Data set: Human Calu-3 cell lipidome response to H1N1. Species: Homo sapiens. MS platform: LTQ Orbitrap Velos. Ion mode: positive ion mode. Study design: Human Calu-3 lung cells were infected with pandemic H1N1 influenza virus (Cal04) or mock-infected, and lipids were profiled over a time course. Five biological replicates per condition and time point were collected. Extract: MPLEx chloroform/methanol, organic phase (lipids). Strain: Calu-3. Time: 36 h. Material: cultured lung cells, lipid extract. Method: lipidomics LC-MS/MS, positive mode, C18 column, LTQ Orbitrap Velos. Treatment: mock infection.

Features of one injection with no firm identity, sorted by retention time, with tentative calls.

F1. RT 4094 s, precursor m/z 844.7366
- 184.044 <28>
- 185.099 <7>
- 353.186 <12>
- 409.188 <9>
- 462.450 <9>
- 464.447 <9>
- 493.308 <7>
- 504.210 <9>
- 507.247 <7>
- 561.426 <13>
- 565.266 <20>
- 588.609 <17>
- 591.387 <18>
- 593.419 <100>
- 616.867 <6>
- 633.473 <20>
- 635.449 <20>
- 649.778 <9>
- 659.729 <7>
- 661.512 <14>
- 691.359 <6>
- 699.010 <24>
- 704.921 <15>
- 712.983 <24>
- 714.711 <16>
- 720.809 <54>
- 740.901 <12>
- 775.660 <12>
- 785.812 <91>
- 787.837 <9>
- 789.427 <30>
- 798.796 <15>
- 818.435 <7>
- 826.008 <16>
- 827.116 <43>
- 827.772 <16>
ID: Ion formula probably C53H98NO6+. This scan alone may not settle the call.

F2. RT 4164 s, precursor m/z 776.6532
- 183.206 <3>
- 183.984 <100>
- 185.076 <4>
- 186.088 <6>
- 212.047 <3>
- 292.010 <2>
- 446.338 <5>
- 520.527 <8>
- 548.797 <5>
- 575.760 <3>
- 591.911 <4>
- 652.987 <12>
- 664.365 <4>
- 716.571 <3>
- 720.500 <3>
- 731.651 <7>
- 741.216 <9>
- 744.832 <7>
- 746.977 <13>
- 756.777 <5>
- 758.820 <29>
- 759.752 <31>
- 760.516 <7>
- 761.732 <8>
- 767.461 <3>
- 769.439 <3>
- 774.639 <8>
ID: Ion formula probably C44H91NO7P+.

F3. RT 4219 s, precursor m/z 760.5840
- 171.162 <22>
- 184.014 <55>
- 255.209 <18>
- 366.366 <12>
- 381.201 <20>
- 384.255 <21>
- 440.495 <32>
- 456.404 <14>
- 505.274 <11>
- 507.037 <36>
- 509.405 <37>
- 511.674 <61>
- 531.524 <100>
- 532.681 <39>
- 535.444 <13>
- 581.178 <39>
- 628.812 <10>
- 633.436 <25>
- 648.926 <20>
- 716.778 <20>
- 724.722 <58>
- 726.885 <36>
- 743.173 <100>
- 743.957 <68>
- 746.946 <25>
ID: Ion formula probably C42H83NO8P+.

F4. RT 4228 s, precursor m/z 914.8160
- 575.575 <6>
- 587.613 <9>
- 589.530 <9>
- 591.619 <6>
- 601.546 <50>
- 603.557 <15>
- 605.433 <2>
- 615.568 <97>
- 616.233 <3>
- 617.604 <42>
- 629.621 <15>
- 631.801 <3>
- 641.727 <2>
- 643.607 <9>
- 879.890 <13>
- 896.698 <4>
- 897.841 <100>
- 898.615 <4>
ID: Ion formula probably C58H108NO6+.

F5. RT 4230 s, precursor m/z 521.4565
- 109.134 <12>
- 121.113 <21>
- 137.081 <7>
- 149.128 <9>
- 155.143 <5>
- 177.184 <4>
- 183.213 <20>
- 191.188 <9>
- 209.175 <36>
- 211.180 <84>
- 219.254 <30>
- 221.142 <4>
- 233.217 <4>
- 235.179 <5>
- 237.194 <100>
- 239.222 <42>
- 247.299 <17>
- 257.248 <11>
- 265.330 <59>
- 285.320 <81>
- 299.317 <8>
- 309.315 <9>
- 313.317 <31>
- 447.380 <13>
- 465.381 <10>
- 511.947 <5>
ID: The ion is C33H61O4+. This scan alone may not settle the call.

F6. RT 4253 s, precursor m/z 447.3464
- 99.137 <8>
- 141.134 <38>
- 149.064 <4>
- 286.344 <2>
- 289.238 <100> <C16H33O4+ (C12H14 lost)>
- 293.266 <5>
- 307.167 <25>
- 335.096 <5>
- 345.312 <3>
- 404.293 <2>
- 429.497 <14>
ID: Ion formula probably C28H47O4+.

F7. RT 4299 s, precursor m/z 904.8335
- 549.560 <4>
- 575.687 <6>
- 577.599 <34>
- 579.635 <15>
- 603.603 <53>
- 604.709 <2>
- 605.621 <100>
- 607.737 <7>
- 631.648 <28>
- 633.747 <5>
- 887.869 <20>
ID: Ion formula probably C57H110NO6+.

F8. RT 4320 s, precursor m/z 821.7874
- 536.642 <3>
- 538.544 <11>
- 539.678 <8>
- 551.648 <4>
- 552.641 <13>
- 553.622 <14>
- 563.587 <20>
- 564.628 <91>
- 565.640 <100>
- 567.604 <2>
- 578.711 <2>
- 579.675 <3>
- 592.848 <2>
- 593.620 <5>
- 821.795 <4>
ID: Ion formula probably C53H103O5+. The selected precursor is its M+2 isotope peak.

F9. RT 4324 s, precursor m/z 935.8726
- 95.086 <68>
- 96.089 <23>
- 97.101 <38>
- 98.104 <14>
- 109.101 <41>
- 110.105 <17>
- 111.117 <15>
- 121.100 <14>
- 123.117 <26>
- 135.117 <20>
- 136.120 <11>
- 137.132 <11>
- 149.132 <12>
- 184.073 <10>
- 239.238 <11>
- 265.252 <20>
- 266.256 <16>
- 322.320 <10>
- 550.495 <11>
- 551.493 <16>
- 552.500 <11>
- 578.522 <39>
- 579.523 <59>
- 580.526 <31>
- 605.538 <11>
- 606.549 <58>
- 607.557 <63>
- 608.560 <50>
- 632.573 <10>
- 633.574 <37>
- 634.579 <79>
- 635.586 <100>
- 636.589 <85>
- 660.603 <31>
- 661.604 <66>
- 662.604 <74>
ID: Low-mass fragments fit 149.132 C11H17+, 137.132 C10H17+, 135.117 C10H15+, 123.117 C9H15+, 111.117 C8H15+, 109.101 C8H13+, 97.101 C7H13+, 95.086 C7H11+.

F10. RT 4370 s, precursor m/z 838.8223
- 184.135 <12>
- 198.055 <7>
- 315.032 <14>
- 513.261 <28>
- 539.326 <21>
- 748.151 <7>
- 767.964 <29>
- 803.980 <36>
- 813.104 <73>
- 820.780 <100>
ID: Ion formula probably C53H108NO5+. This scan alone may not settle the call.

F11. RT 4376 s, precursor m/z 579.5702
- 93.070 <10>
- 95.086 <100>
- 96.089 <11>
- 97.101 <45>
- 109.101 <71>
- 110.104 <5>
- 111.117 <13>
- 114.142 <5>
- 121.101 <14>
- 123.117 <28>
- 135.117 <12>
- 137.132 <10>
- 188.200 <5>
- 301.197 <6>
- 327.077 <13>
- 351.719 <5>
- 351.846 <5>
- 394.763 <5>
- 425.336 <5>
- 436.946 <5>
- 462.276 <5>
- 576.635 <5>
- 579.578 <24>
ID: Formula candidates: C38H75O3+ (63% of fragment height). The first would be C38H74O3 as [M+H]+. If C38H75O3+: peaks explained: 137.132 C10H17+, 135.117 C10H15+, 123.117 C9H15+, 121.101 C9H13+, 111.117 C8H15+, 109.101 C8H13+, 97.101 C7H13+, 95.086 C7H11+, 93.070 C7H9+.

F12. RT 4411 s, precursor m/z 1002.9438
- 577.584 <10>
- 578.680 <9>
- 589.578 <7>
- 590.651 <6>
- 591.697 <13>
- 592.641 <20> <C40H82NO+>
- 603.677 <24>
- 604.599 <24>
- 605.542 <13>
- 606.582 <13> <C39H76NO3+>
- 617.685 <15>
- 618.631 <15>
- 619.746 <6>
- 620.692 <5>
- 632.758 <5>
- 662.833 <5>
- 675.693 <9>
- 676.697 <13> <C45H90NO2+>
- 688.823 <4>
- 689.779 <17>
- 690.798 <32>
- 701.766 <8>
- 702.832 <16>
- 703.792 <54>
- 704.738 <100>
- 705.437 <4>
- 715.782 <5>
- 716.790 <13>
- 717.761 <9>
- 718.862 <13>
- 729.773 <10>
- 730.854 <21>
- 966.118 <7>
- 985.169 <3>
- 986.217 <13>
- 987.088 <38>
ID: Ion formula probably C64H124NO6+. Class: Glycerolipids.

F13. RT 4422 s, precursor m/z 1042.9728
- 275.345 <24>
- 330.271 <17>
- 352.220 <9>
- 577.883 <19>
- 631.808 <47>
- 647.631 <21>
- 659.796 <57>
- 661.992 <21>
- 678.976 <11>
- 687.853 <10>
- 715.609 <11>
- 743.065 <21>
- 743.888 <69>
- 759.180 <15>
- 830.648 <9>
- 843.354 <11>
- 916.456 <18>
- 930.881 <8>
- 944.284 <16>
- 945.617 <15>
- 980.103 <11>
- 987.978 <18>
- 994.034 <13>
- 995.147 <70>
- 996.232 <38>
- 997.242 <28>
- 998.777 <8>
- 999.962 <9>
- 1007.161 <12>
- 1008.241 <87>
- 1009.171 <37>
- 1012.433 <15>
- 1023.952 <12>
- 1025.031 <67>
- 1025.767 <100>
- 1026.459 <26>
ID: Ion formula probably C67H128NO6+.

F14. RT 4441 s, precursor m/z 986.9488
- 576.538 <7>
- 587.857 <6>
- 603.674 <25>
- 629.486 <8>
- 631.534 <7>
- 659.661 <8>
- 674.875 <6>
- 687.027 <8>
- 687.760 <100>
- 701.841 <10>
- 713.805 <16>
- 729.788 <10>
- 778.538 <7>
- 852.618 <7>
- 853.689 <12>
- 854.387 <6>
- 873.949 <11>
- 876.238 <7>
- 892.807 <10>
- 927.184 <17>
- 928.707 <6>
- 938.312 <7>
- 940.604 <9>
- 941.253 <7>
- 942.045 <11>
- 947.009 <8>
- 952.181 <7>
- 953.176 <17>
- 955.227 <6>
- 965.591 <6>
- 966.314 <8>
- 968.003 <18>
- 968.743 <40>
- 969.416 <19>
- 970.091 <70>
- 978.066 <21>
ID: Ion formula probably C64H124NO5+.

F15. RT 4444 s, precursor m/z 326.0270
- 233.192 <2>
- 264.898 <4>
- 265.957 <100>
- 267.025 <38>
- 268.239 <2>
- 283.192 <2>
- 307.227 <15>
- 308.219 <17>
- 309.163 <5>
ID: Formula candidates: C12H12N3O4S2+ (38% of fragment height).
